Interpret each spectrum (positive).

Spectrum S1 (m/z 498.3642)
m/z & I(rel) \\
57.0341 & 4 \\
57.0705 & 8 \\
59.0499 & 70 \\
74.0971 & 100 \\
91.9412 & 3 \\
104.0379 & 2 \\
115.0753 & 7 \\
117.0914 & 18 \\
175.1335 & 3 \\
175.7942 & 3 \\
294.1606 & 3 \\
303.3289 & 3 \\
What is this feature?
Ion formula probably C24H52NO9+. The call may need more than this one scan. Confidence 0.71. RT 7.2 min.
Peaks: 117.0914 C6H13O2+; 115.0753 C6H11O2+; 59.0499 C3H7O+; 57.0705 C4H9+

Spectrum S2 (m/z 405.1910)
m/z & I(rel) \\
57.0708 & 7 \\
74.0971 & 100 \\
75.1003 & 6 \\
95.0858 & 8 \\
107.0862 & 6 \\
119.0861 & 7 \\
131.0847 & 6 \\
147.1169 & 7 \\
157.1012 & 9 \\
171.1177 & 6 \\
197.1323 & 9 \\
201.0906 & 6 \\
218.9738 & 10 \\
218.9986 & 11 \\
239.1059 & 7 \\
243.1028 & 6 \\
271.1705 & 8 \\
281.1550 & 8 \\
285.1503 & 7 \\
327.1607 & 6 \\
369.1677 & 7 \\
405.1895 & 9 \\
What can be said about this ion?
The ion is C22H29O7+. This scan alone may not settle the call. Much of the strong signal is not assigned to this ion. RT 7.2 min.

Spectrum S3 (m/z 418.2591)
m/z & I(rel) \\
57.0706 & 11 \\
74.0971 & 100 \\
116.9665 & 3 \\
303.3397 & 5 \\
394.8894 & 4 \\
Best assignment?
Ion formula probably C24H36NO5+. This ion alone may not settle the call. Confidence 0.59. RT 7.1 min.
Peaks: 74.0971 C4H12N+; 57.0706 C4H9+

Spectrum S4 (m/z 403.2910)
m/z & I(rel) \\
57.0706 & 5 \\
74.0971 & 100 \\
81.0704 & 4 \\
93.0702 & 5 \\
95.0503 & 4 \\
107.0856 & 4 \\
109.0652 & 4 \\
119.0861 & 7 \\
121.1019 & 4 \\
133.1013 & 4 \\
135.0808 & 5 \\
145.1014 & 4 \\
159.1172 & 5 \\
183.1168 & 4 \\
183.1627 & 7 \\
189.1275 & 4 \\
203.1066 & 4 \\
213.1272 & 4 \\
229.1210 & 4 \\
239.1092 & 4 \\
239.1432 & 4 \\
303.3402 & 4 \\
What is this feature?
By mass alone: 159.1172 C12H15+, 119.0861 C9H11+, 74.0971 C4H12N+. RT 6.9 min.

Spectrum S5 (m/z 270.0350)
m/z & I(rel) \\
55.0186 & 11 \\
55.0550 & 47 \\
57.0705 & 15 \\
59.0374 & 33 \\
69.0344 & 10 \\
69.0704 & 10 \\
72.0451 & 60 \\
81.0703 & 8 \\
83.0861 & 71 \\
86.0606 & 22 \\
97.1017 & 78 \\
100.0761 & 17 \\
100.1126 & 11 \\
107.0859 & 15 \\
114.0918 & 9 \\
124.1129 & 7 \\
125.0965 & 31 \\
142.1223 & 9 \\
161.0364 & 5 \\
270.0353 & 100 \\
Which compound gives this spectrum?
By mass alone: 72.0451 C3H6NO+, 69.0704 C5H9+, 57.0705 C4H9+. RT 7.0 min.

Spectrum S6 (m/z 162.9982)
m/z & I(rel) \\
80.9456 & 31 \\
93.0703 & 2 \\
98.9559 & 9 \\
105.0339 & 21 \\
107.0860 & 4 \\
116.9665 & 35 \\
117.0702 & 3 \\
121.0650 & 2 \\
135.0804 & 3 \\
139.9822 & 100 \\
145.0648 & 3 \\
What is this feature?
Likely inorganic or metal-containing ion. This scan alone may not settle the call. Confidence 0.78. RT 6.8 min.

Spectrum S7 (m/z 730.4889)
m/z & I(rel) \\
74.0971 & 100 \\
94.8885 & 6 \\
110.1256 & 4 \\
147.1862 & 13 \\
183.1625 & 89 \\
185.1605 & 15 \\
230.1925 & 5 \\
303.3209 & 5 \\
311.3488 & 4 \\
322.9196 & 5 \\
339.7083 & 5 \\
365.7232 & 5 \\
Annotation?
By mass alone: 74.0971 C4H12N+. Candidate ion formulas, none certain: C42H68NO9+ 0.24. RT 7.1 min.

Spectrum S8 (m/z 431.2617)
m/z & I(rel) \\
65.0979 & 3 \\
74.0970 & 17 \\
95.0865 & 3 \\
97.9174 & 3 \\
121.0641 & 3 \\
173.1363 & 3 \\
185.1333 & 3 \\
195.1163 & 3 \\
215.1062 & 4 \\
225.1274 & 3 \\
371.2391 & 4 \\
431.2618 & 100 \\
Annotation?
Ion formula probably C20H40NaO8+. This ion alone may not settle the call. RT 7.2 min.

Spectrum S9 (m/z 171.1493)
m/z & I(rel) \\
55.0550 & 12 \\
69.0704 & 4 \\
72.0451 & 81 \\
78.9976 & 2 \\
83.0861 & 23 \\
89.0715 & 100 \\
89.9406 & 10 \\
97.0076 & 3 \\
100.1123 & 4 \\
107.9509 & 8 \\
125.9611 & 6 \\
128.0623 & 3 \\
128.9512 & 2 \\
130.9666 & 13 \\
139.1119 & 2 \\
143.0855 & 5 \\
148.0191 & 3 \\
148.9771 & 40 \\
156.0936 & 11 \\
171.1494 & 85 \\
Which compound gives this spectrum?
Likely formula C9H18N2O ([M+H]+, ion C9H19N2O+). Confidence 0.88. RT 7.3 min.
Peaks: 171.1494 C9H19N2O+ (precursor); 100.1123 C6H14N+ loss of C3H5NO; 89.0715 C3H9N2O+ loss of C6H10; 83.0861 C6H11+ loss of C3H8N2O; 72.0451 C3H6NO+ loss of C6H13N; 69.0704 C5H9+; 55.0550 C4H7+
Structure candidates for C9H18N2O [M+H]+, most likely first: 3-Cyclohexyl-1,1-dimethylurea, CN(C)C(=O)NC1CCCCC1, p=0.49; other, p=0.51

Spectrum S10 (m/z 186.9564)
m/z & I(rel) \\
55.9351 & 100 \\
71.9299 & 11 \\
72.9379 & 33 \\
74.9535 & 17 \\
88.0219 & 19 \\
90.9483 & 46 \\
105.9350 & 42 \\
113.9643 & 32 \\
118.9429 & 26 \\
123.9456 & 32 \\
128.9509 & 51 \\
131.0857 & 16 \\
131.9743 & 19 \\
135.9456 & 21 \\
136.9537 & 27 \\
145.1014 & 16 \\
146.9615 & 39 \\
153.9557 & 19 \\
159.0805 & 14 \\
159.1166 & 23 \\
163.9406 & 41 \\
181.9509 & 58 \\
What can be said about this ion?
Likely inorganic or metal-containing ion. Confidence 0.80. RT 7.0 min.

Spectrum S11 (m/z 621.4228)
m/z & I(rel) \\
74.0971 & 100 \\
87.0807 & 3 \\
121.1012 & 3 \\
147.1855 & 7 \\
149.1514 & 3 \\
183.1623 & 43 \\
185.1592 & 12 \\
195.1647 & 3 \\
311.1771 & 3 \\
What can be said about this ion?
By mass alone: 74.0971 C4H12N+. Candidate ion formulas, none certain: C33H57N4O7+ 0.14. RT 7.0 min.

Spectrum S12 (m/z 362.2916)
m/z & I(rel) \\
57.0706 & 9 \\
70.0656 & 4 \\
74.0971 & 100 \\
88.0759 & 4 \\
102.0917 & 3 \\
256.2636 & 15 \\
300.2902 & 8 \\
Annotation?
By mass alone: 74.0971 C4H12N+. RT 7.1 min.

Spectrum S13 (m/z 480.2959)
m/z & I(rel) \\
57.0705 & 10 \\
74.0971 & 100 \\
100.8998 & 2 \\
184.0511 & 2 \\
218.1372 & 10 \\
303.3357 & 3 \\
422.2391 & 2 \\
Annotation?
By mass alone: 74.0971 C4H12N+, 57.0705 C4H9+. RT 7.1 min.

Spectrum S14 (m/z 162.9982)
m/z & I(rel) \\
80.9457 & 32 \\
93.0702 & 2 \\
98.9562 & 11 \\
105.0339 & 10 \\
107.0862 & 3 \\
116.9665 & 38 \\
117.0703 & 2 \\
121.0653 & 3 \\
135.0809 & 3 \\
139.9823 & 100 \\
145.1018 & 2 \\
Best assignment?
Likely inorganic or metal-containing ion. Confidence 0.80. RT 7.2 min.

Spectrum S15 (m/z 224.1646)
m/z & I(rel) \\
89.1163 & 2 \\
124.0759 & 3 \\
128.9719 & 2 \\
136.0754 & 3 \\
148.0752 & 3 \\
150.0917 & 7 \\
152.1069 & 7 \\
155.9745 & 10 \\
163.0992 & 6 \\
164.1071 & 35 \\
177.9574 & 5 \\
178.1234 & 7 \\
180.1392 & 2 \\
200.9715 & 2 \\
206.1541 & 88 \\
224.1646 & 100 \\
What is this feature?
Likely formula C13H21NO2 ([M+H]+, ion C13H22NO2+). Confidence 0.86. RT 7.3 min.
Peaks: 224.1646 C13H22NO2+ (precursor); 206.1541 C13H20NO+ loss of H2O; 178.1234 C11H16NO+ loss of C2H6O; 164.1071 C10H14NO+ loss of C3H8O; 152.1069 C9H14NO+ loss of C4H8O; 150.0917 C9H12NO+ loss of C4H10O

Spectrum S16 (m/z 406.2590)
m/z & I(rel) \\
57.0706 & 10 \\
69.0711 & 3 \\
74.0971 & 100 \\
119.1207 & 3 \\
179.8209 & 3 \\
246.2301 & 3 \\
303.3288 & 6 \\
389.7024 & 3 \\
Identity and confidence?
Candidate ion formulas, none certain: C23H36NO5+ 0.57. Under C23H36NO5+: main product ions: 74.0971 C4H12N+, 57.0706 C4H9+. RT 6.9 min.

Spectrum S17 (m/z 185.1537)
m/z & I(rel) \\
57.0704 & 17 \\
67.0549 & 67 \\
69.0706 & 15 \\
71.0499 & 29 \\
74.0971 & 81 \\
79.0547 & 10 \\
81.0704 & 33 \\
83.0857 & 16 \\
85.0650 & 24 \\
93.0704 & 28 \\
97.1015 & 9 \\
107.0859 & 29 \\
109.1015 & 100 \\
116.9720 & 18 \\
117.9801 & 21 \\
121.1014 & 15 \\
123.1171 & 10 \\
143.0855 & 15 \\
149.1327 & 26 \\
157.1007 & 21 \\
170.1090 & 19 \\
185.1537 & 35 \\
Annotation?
Likely formula C11H20O2 ([M+H]+, ion C11H21O2+). Confidence 0.90. RT 6.8 min.
Peaks: 185.1537 C11H21O2+ (precursor); 149.1327 C11H17+ loss of 2 H2O; 123.1171 C9H15+ loss of C2H6O2; 121.1014 C9H13+ loss of C2H8O2; 109.1015 C8H13+ loss of C3H8O2; 107.0859 C8H11+ loss of C3H10O2; 97.1015 C7H13+ loss of C4H8O2; 93.0704 C7H9+ loss of C4H12O2; 85.0650 C5H9O+; 83.0857 C6H11+; 81.0704 C6H9+; 79.0547 C6H7+; 71.0499 C4H7O+; 69.0706 C5H9+; 67.0549 C5H7+; 57.0704 C4H9+

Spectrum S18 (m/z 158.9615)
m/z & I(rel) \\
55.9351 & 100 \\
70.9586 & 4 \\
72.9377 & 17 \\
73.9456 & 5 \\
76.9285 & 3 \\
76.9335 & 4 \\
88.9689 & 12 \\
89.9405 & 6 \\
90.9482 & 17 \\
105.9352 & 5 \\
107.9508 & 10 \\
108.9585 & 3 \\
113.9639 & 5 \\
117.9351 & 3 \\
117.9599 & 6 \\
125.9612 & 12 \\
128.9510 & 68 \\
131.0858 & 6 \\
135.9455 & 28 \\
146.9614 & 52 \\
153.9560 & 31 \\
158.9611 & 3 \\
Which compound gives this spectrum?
Likely inorganic or metal-containing ion. Confidence 0.80. RT 6.8 min.

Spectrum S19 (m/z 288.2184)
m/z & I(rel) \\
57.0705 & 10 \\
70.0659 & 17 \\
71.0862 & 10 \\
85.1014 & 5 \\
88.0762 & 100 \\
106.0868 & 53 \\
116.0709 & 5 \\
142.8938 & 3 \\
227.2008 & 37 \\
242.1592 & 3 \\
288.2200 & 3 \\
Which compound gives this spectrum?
Ion formula probably C15H30NO4+. Confidence 0.57. RT 7.3 min.
Peaks: 288.2200 C15H30NO4+ (precursor); 227.2008 C14H27O2+ loss of CH3NO2; 116.0709 C5H10NO2+; 106.0868 C4H12NO2+; 88.0762 C4H10NO+; 85.1014 C6H13+; 71.0862 C5H11+; 70.0659 C4H8N+; 57.0705 C4H9+

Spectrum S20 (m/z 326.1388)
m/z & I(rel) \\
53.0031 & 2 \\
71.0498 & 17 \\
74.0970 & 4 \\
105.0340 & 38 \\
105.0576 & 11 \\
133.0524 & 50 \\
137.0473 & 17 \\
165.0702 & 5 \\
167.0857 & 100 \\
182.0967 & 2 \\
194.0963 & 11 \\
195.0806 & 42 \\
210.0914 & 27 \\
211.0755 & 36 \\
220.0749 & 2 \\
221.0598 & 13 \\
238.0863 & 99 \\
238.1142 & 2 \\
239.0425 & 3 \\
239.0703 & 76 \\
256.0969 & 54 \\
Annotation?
Likely formula C19H19NO4 ([M+H]+, ion C19H20NO4+). Confidence 0.85. RT 7.0 min.
Peaks: 256.0969 C15H14NO3+ loss of C4H6O; 239.0703 C15H11O3+ loss of C4H9NO; 238.0863 C15H12NO2+ loss of C4H8O2; 221.0598 C15H9O2+; 211.0755 C14H11O2+; 210.0914 C14H12NO+; 195.0806 C14H11O+; 194.0963 C14H12N+; 167.0857 C13H11+; 165.0702 C13H9+; 137.0473 C7H7NO2+•; 133.0524 C8H7NO+•; 105.0576 C7H7N+•; 105.0340 C7H5O+; 74.0970 C4H12N+; 71.0498 C4H7O+

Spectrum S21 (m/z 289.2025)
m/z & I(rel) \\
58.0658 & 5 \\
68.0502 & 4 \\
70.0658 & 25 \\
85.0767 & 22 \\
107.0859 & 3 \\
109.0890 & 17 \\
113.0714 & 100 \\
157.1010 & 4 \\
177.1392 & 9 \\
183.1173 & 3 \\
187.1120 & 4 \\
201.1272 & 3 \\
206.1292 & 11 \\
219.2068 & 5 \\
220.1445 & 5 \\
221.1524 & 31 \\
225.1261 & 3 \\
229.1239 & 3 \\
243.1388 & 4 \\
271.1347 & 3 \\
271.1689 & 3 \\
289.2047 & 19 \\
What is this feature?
By mass alone: 113.0714 C5H9N2O+, 85.0767 C4H9N2+, 70.0658 C4H8N+. Candidate ion formulas, none certain: C16H25N4O+ 0.48. RT 7.1 min.

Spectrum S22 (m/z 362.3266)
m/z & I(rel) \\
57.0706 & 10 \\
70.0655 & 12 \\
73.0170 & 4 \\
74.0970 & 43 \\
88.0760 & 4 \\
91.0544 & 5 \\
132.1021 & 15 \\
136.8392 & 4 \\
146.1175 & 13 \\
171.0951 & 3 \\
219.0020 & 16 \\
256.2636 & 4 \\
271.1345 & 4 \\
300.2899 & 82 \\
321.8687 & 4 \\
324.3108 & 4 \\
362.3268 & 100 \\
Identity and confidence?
Tentatively CCCCCCCCCCCCN(CCOCCO)CCOCCO or a related isomer (C20H43NO4, [M+H]+). Likely class: Organonitrogen compounds. Confidence 0.59. RT 7.1 min.
Peaks: 362.3268 C20H44NO4+ (precursor); 300.2899 C18H38NO2+ loss of C2H6O2; 256.2636 C16H34NO+; 146.1175 C7H16NO2+; 132.1021 C6H14NO2+; 91.0544 C7H7+; 88.0760 C4H10NO+; 74.0970 C4H12N+; 70.0655 C4H8N+; 57.0706 C4H9+
Structure candidates for C20H43NO4 [M+H]+, most likely first: CCCCCCCCCCCCN(CCOCCO)CCOCCO, p=0.59; other, p=0.41

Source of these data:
Source given for the study: environmental samples
Mass spectrometer: Q Exactive HF
Study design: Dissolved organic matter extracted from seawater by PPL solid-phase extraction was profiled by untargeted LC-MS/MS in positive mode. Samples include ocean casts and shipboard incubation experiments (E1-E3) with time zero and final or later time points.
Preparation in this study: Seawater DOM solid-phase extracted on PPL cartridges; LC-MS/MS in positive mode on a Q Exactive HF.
Extract: PPL solid-phase extraction
Material: seawater dissolved organic matter
Method: LC-MS/MS positive mode, Q Exactive HF
Setting: ocean cast 12
Data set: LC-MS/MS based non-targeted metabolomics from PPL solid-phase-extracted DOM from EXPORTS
